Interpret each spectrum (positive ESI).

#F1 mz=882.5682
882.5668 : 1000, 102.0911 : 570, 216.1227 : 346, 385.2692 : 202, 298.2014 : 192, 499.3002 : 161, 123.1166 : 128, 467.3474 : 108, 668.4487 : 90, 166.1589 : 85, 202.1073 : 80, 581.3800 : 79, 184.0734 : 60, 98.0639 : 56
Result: Fragments with one fitting formula: 166.1589 C11H20N+, 123.1166 C9H15+, 102.0911 C5H12NO+. Formula: undetermined. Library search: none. RT 1.5 min. CE 30.

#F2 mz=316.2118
316.2125 : 1000 = precursor, 102.0913 : 818 = C5H12NO+, 123.1167 : 369 = C9H15+, 216.1233 : 361 = C10H18NO4+, 176.0927 : 226, 111.0440 : 193 = C6H7O2+, 81.0182 : 135 = CH5O4+, 271.1603 : 124
Result: Tentatively COC(=O)CCC(=O)OCCN1C(C)(C)CC(O)CC1(C)C or a related isomer (C16H29NO5, [M+H]+). (p = 0.52). RT 1.5 min. CE 30.
Possible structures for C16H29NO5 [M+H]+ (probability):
- COC(=O)CCC(=O)OCCN1C(C)(C)CC(O)CC1(C)C: 33%
- C=C(CC(=O)OC)OOCCN1C(C)(C)CC(O)CC1(C)C: 13%
- CC1(C)CC(O)CC(C)(C)N1CCOC(=O)CCCC(=O)O (in silico): 4%
- none of these: 50%

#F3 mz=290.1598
169.0861 : 1000 = C9H13O3+, 227.1286 : 412, 167.1061 : 254 = C10H15O2+, 185.1160 : 239 = C10H17O3+, 139.1122 : 219 = C9H15O+, 101.0598 : 216 = C5H9O2+, 127.0754 : 188 = C7H11O2+, 237.1114 : 182 = C13H17O4+, 111.0802 : 182 = C7H11O+
Result: Ion C13H24NO6+, likely [M+NH4]+ of C13H20O6; structure open. (p = 0.89). RT 1.5 min. CE 30.
Possible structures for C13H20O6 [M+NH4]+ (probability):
- 6,8-dioxotridecanedioic acid, O=C(O)CCCCC(=O)CC(=O)CCCCC(=O)O: 5%
- CCC1CC(=O)OC(C)CC(=O)OC(C)CC(=O)O1: 3%
- CC(C)(CC(=O)CC(=O)CC(C)(C)C(=O)O)C(=O)O (in silico): 3%
- none of these: 89%

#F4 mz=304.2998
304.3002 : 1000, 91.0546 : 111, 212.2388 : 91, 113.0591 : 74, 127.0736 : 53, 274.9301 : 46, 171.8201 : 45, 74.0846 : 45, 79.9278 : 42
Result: Tentatively Benzododecinium, CCCCCCCCCCCC[N+](C)(C)Cc1ccccc1 or a related isomer (C21H38N, [M]+). RT 1.5 min. CE 30.

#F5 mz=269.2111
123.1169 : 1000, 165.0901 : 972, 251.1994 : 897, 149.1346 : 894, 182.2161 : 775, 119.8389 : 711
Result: Best ion formula, uncertain: C16H29O3+. Some main peaks are unassigned, so the spectrum may be mixed. The spectrum may be mixed. RT 1.5 min. CE 30.

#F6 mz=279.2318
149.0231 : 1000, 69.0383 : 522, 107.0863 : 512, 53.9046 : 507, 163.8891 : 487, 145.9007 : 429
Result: Best ion formula, uncertain: C18H31O2+. A better scan would help confirm this. Some main peaks are unassigned, so the spectrum may be mixed. The spectrum may be mixed. RT 1.5 min. CE 30.

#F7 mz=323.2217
305.2478 : 1000, 83.0490 : 733 = C5H7O+, 123.0812 : 663 = C8H11O+, 95.0860 : 658 = C7H11+, 121.1023 : 654, 111.0807 : 652 = C7H11O+, 135.1156 : 574, 109.1009 : 549 = C8H13+, 55.0544 : 462 = C4H7+, 269.1462 : 459
Result: Composition C19H31O4+; not identified further. A better scan would help confirm this. (p = 0.97) The spectrum may be mixed. RT 1.5 min. CE 30.

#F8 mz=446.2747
88.1119 : 1000 = C5H14N+, 119.0857 : 618 = C9H11+, 139.1095 : 263, 196.8855 : 255, 433.3727 : 254, 97.0647 : 246 = C6H9O+
Result: Ion C22H40NO8+, likely [M+H]+ of C22H39NO8; structure open. A better scan would help confirm this. (p = 0.84) The spectrum may be mixed. RT 1.5 min. CE 30.

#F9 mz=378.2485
97.0648 : 1000 = C6H9O+, 99.0441 : 673 = C5H7O2+, 57.0335 : 630 = C3H5O+, 113.0594 : 546 = C6H9O2+, 101.0596 : 422 = C5H9O2+, 309.6992 : 376, 163.1334 : 320 = C8H19O3+, 109.0642 : 317 = C7H9O+, 111.0812 : 316 = C7H11O+, 88.1123 : 293 = C5H14N+
Result: Best ion formula, uncertain: C18H36NO7+. (p = 0.83) The spectrum may be mixed. RT 1.5 min. CE 30.

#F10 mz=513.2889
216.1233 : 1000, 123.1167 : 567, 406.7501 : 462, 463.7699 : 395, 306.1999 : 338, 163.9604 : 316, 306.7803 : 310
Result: Best ion formula, uncertain: C26H42NO9+. The selected precursor is its M+1 isotope peak. The spectrum may be mixed. RT 1.5 min. CE 30.

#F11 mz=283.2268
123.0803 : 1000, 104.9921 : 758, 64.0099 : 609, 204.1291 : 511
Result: Best ion formula, uncertain: C17H31O3+. A better scan would help confirm this. Some main peaks are unassigned, so the spectrum may be mixed. The spectrum may be mixed. RT 1.5 min. CE 30.

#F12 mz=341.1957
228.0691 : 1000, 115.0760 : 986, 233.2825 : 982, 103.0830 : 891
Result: Best ion formula, uncertain: C18H29O6+. A better scan would help confirm this. Some main peaks are unassigned, so the spectrum may be mixed. The spectrum may be mixed. RT 1.5 min. CE 30.

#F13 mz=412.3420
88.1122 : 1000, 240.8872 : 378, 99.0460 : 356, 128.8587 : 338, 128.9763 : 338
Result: Composition C24H46NO4+; not identified further. A better scan would help confirm this. Some main peaks are unassigned, so the spectrum may be mixed. The spectrum may be mixed. RT 1.5 min. CE 30.

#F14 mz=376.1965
97.0646 : 1000 = C6H9O+, 113.0598 : 974 = C6H9O2+, 99.0438 : 923 = C5H7O2+, 88.1120 : 827 = C5H14N+
Result: Best ion formula, uncertain: C17H30NO8+. (p = 0.57) The spectrum may be mixed. RT 1.5 min. CE 30.

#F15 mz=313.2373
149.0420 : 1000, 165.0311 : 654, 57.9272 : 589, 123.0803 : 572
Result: Best ion formula, uncertain: C18H33O4+. A better scan would help confirm this. Some main peaks are unassigned, so the spectrum may be mixed. The spectrum may be mixed. RT 1.5 min. CE 30.

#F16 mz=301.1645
97.0651 : 1000 = C6H9O+, 117.9208 : 766, 99.0437 : 755 = C5H7O2+, 100.9702 : 652
Result: Best ion formula, uncertain: C15H25O6+. (p = 0.66). RT 1.5 min. CE 30.
Possible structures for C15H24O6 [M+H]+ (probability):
- C=CC(=O)OCCOCC(C)(C)COCCOC(=O)C=C: 26%
- none of these: 74%

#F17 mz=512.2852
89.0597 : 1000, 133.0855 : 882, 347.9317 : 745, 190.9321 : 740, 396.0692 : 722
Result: Best ion formula, uncertain: C26H42NO9+. A better scan would help confirm this. Some main peaks are unassigned, so the spectrum may be mixed. RT 1.5 min. CE 30.

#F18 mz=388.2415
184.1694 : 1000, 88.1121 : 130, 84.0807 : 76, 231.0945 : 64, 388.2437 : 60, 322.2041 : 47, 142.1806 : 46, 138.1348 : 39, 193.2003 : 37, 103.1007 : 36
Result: Formula candidates: C22H34N3OS+, score 0.84. Top candidate: [M+H]+ of C22H33N3OS. Under C22H34N3OS+: peaks explained: 231.0945 C13H15N2S+, 184.1694 C11H22NO+, 88.1121 C5H14N+, 84.0807 C5H10N+. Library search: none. The spectrum may be mixed. RT 1.5 min. CE 30.

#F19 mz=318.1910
99.0437 : 1000 = C5H7O2+, 97.0649 : 594 = C6H9O+, 115.0747 : 546 = C6H11O2+, 101.0596 : 450 = C5H9O2+, 113.0598 : 302 = C6H9O2+, 123.0801 : 214 = C8H11O+, 99.0806 : 211 = C6H11O+, 63.0801 : 203, 52.0475 : 192
Result: Ion C15H28NO6+, likely [M+NH4]+ of C15H24O6; structure open. (p = 0.86). RT 1.5 min. CE 30.

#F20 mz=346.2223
113.0593 : 1000 = C6H9O2+, 97.0647 : 982 = C6H9O+, 123.0802 : 974 = C8H11O+, 101.0597 : 938 = C5H9O2+, 301.7984 : 833, 334.0479 : 787, 343.6852 : 777
Result: Best ion formula, uncertain: C17H32NO6+. (p = 0.77). RT 1.5 min. CE 30.

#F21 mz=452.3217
163.1332 : 1000 = C8H19O3+, 145.1223 : 699 = C8H17O2+, 155.0699 : 659 = C8H11O3+, 89.0594 : 582 = C4H9O2+, 317.1940 : 432, 217.1076 : 297 = C10H17O5+, 255.1586 : 234, 280.2635 : 177, 119.0849 : 135 = C9H11+, 157.0866 : 130 = C8H13O3+, 88.1117 : 93, 75.1091 : 88, 131.9305 : 86
Result: [M+NH4]+ of C22H42O8; best candidate, uncertain: Bis[2-(2-butoxyethoxy)ethyl] hexandioate, CCCCOCCOCCOC(=O)CCCCC(=O)OCCOCCOCCCC. (p = 0.67). RT 1.5 min. CE 30.
Possible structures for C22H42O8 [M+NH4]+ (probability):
- Bis[2-(2-butoxyethoxy)ethyl] hexandioate, CCCCOCCOCCOC(=O)CCCCC(=O)OCCOCCOCCCC: 67%
- bis[2-(2-butoxyethoxy)ethyl] 2-propylpropanedioate, CCCCOCCOCCOC(=O)C(CCC)C(=O)OCCOCCOCCCC: 3%
- none of these: 30%

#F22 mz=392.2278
88.1121 : 1000, 97.0644 : 775 = C6H9O+, 113.0599 : 718 = C6H9O2+, 149.0232 : 688 = C8H5O3+, 99.0438 : 438 = C5H7O2+, 123.0797 : 392 = C8H11O+, 165.2024 : 347, 321.8112 : 327, 123.1162 : 325 = C9H15+, 172.1506 : 305
Result: Best ion formula, uncertain: C18H34NO8+. (p = 0.69). RT 1.5 min. CE 30.

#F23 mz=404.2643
88.1121 : 1000 = C5H14N+, 99.0437 : 508 = C5H7O2+, 98.0767 : 442, 51.0677 : 396
Result: Best ion formula, uncertain: C20H38NO7+. A better scan would help confirm this. (p = 0.87). RT 1.5 min. CE 30.

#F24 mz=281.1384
133.0646 : 1000 = C9H9O+, 104.9919 : 935, 135.0809 : 272 = C9H11O+, 281.1371 : 260 = precursor, 123.0804 : 234 = C8H11O+, 153.1266 : 224 = C10H17O+, 80.0957 : 176, 109.1010 : 170 = C8H13+, 72.8748 : 166
Result: Best ion formula, uncertain: C15H21O5+. (p = 0.54) The spectrum may be mixed. RT 1.5 min. CE 30.

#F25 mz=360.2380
88.1120 : 1000 = C5H14N+, 102.0915 : 631 = C5H12NO+, 99.0438 : 614 = C5H7O2+, 97.0645 : 495 = C6H9O+, 115.0760 : 484 = C6H11O2+, 188.9537 : 468, 205.0807 : 449, 206.0826 : 391
Result: Best ion formula, uncertain: C18H34NO6+. (p = 0.81) The spectrum may be mixed. RT 1.6 min. CE 30.

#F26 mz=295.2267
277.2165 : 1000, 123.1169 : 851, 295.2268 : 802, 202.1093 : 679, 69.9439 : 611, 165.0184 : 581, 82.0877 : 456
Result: Composition C18H31O3+; not identified further. The spectrum may be mixed. RT 1.6 min. CE 30.

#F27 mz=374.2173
88.1120 : 1000 = C5H14N+, 123.0805 : 750 = C8H11O+, 62.9585 : 593, 169.0869 : 557, 97.1013 : 501 = C7H13+, 51.9887 : 483
Result: Best ion formula, uncertain: C18H32NO7+. A better scan would help confirm this. (p = 0.83) The spectrum may be mixed. RT 1.6 min. CE 30.

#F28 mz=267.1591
123.0807 : 1000 = C8H11O+, 139.1126 : 676, 97.0638 : 638 = C6H9O+, 78.9910 : 603, 230.7982 : 599, 83.0859 : 594 = C6H11+
Result: Best ion formula, uncertain: C15H23O4+. (p = 0.87) The spectrum may be mixed. RT 1.6 min. CE 30.

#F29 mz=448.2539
88.1118 : 1000 = C5H14N+, 97.0650 : 313 = C6H9O+, 99.0443 : 198 = C5H7O2+, 66.0897 : 166, 56.9994 : 158
Result: Best ion formula, uncertain: C21H38NO9+. Another ion of the same compound would help confirm this. (p = 0.67) The spectrum may be mixed. RT 1.6 min. CE 30.

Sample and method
Species: Caenorhabditis elegans
Mass spectrometer: Thermo Orbitrap ID-X Tribrid
Method: positive mode lipidomics, C18
Medium: NGM plates with OP50, 51 mM NaCl
Material: whole worms (day 1 adults)
Genotype: osm-8(dr170) mutant
Time: day 1 adult
Sample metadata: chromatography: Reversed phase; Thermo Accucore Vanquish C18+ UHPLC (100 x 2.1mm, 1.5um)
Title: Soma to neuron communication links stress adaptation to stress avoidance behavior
